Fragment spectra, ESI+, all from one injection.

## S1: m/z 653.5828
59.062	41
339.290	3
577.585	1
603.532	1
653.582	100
Ion formula C39H77N2O5+; adduct and structure open. Another ion of the same compound would help confirm this. tR 8.1 min.

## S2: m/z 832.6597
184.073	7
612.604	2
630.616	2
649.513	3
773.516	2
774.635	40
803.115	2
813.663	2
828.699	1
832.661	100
A weak lead: HexCer 42:2;O2, C48H91NO8, [M+Na]+. Another ion of the same compound would help confirm this. tR 8.1 min.

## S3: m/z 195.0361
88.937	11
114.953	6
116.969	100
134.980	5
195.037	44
Likely inorganic or metal-containing ion. tR 8.1 min.

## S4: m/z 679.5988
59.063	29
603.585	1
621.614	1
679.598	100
Ion formula probably C41H79N2O5+. Another ion of the same compound would help confirm this. tR 8.1 min.

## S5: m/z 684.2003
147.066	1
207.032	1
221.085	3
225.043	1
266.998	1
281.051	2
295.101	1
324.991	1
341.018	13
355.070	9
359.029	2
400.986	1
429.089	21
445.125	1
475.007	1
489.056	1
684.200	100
Likely siloxane background ion. tR 8.2 min.

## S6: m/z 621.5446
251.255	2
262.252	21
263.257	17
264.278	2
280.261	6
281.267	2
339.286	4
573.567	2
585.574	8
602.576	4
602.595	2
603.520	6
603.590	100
Ion formula probably C39H73O5+. Some main peaks are unassigned, so the spectrum may be mixed. tR 8.2 min.

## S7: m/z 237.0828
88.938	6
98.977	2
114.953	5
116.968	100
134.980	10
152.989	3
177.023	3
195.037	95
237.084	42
Likely calcium adduct ion: CaC8H21O3S+. tR 8.2 min.

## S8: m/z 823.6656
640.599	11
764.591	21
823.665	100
Lipid SM 41:1;O2 (C46H93N2O6P, [M+Na]+); chains and positions are not fixed. tR 8.3 min.
Annotated peaks: m/z 764.591 C43H84NNaO6P+ loss of C3H9N; m/z 823.665 C46H93N2NaO6P+ (precursor)

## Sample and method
Organism: Homo sapiens
Treatment: aromatase inhibitor therapy
Material: serum
Time: 3 months
Clinical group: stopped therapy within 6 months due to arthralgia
Method: positive mode
Data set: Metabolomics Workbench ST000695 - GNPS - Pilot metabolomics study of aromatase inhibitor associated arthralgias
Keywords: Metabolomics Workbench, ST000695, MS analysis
